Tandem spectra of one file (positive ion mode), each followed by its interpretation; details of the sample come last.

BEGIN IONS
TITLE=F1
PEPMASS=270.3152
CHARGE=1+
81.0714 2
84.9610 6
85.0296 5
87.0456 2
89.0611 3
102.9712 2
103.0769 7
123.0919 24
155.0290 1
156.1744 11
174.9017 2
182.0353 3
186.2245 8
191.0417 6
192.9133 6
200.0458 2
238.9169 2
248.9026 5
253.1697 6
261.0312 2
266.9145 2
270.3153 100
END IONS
Tentative composition C18H40N+. It comes off at 1.5 min.

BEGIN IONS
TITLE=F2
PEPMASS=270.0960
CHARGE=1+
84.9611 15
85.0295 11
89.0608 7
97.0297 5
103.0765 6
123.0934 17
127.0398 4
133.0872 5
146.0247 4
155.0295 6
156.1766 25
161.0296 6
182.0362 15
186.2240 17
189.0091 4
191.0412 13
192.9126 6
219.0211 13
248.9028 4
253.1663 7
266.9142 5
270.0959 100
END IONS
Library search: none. No formula scored well. Low-mass fragments fit 127.0398 C6H7O3+, 103.0765 C5H11O2+, 97.0297 C5H5O2+, 89.0608 C4H9O2+, 85.0295 C4H5O2+. It comes off at 1.4 min.

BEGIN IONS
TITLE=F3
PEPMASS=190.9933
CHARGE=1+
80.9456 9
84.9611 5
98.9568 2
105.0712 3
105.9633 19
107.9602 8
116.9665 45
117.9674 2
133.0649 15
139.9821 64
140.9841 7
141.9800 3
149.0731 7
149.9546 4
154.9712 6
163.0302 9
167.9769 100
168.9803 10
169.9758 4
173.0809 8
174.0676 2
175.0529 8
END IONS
Reads as inorganic or metal-containing ion. It comes off at 1.5 min.

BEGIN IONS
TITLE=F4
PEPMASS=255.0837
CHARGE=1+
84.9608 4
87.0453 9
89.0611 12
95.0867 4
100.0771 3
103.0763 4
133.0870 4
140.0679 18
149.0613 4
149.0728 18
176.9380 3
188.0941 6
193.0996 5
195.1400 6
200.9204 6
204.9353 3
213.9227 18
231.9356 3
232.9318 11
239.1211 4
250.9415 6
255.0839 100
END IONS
Tentative composition C10H16NaO6+. This ion alone may not settle the call. It comes off at 1.6 min.

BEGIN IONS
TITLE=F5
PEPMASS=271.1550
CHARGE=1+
84.9609 3
106.0656 5 C7H8N+
108.0696 5
123.0918 100 C7H11N2+
124.0952 9
149.0729 6
156.1747 6
182.0361 4
186.2241 3
191.0417 5
271.1555 10 precursor
END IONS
Tentative composition C15H19N4O+. It comes off at 1.6 min.
Possible structures for C15H18N4O [M+H]+ (probability): 1,3-bis(5-amino-2-methylphenyl)urea, Cc1ccc(N)cc1NC(=O)Nc1cc(N)ccc1C: 0.16 | 1,3-bis(3-amino-4-methylphenyl)urea, Cc1ccc(NC(=O)Nc2ccc(C)c(N)c2)cc1N: 0.06 | none of these: 0.78

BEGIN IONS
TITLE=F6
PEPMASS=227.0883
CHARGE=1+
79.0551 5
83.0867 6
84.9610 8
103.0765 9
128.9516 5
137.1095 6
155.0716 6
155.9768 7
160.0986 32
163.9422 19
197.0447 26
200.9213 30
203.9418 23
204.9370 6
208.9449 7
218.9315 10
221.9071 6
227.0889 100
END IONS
Reads as inorganic or metal-containing ion. It comes off at 1.5 min.

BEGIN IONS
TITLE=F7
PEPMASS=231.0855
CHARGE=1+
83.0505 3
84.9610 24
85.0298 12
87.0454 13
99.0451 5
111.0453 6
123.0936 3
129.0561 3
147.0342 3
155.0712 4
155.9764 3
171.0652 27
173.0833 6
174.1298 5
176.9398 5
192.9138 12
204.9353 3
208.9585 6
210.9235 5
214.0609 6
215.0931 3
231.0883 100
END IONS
Tentative composition C10H15O6+. This spectrum alone may not be enough to confirm it. It comes off at 1.5 min.

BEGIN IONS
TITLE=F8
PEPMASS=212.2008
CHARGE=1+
81.0712 3 C6H9+
83.0868 2 C6H11+
88.0771 3
90.0561 1
112.1135 3 C7H14N+
114.0670 1
114.1292 5
122.9967 1
130.1227 8 C7H16NO+
131.1277 1
149.9414 1
155.0714 1
163.0295 1
201.9240 1
212.2007 100 precursor
END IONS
Likely formula C13H25NO ([M+H]+, ion C13H26NO+). A better scan would help confirm this. It comes off at 1.4 min.
Possible structures for C13H25NO [M+H]+ (probability): N-cyclohexyl-N,4-dimethylpentanamide, CC(C)CCC(=O)N(C)C1CCCCC1: 0.10 | none of these: 0.90

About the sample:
Species: Homo sapiens
Mass spectrometer: Q Exactive
Preparation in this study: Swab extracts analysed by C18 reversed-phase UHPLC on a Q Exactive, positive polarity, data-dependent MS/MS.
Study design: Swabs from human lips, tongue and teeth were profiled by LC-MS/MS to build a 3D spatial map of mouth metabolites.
Method: C18 RP-UHPLC, Q Exactive, positive mode
Material: mouth swab
Study: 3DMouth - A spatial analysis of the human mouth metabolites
